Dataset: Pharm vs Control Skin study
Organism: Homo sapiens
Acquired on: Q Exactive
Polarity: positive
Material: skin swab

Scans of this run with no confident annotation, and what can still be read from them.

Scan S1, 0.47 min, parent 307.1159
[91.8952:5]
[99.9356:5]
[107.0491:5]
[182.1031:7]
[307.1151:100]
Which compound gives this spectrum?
The ion is C11H24KO7+. Another ion of the same compound would help confirm this.

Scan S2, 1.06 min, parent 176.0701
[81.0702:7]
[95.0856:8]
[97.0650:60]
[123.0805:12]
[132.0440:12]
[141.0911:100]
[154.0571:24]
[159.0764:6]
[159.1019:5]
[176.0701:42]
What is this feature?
Fragments with one fitting formula: 123.0805 C8H11O+, 97.0650 C6H9O+, 95.0856 C7H11+, 81.0702 C6H9+.

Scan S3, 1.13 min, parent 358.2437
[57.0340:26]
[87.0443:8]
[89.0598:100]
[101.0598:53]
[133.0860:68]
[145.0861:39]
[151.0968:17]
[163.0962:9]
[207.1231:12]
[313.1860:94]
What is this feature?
Likely formula C15H32O8 ([M+NH4]+, ion C15H36NO8+).
Annotated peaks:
313.1860 C13H29O8+
163.0962 C7H15O4+
151.0968 C6H15O4+
145.0861 C7H13O3+
133.0860 C6H13O3+
101.0598 C5H9O2+
89.0598 C4H9O2+
87.0443 C4H7O2+
57.0340 C3H5O+

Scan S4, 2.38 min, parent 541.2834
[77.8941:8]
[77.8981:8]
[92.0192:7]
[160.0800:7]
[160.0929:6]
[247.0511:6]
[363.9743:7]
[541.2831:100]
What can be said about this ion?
The ion is C22H46NaO13+. Another ion of the same compound would help confirm this.

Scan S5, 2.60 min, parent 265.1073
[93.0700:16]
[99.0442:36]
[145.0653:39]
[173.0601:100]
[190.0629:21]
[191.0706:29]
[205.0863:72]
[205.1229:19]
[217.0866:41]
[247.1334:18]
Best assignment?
Ion formula probably C14H17O5+. This spectrum alone may not be enough to confirm it.
Annotated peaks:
217.0866 C13H13O3+
205.0863 C12H13O3+
191.0706 C11H11O3+
190.0629 C11H10O3+•
173.0601 C11H9O2+
145.0653 C10H9O+
99.0442 C5H7O2+
93.0700 C7H9+

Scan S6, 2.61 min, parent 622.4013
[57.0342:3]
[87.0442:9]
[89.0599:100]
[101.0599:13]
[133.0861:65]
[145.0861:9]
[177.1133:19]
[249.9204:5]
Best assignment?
Likely formula C27H56O14 ([M+NH4]+, ion C27H60NO14+).
Candidates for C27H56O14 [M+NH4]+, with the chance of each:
0.24 COCCOCCOCCOCCOCCOCCOCCOCCOCCOCCOCCOCCOCCO
0.04 OCCOCCOCCOCCOCCOCCOCCCOCCOCCOCCOCCOCCOCCO (in silico)
0.03 CC(COCCOCCOCCOCCOCCOCCO)OCCOCCOCCOCCOCCOCCO (in silico)
0.03 CC(O)COCCOCCOCCOCCOCCOCCOCCOCCOCCOCCOCCOCCO (in silico)
0.66 other
Annotated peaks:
177.1133 C8H17O4+
145.0861 C7H13O3+
133.0861 C6H13O3+
101.0599 C5H9O2+
89.0599 C4H9O2+
87.0442 C4H7O2+

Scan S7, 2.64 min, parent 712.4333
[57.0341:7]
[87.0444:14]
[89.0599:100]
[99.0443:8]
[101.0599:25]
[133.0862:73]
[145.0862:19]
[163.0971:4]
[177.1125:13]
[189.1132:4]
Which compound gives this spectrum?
Fragments with one fitting formula: 145.0862 C7H13O3+, 133.0862 C6H13O3+, 101.0599 C5H9O2+, 99.0443 C5H7O2+, 89.0599 C4H9O2+, 87.0444 C4H7O2+. Commonly read as 133.0862 (polyethylene glycol unit), 89.0599 (polyethylene glycol unit), though other structures fit.

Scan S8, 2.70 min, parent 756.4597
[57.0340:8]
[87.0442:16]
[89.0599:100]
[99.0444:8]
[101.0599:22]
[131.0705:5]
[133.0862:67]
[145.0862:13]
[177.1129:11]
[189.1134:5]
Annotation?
Fragments with one fitting formula: 145.0862 C7H13O3+, 133.0862 C6H13O3+, 101.0599 C5H9O2+, 99.0444 C5H7O2+, 89.0599 C4H9O2+, 87.0442 C4H7O2+, 57.0340 C3H5O+. Commonly read as 133.0862 (polyethylene glycol unit), 89.0599 (polyethylene glycol unit), though other structures fit.
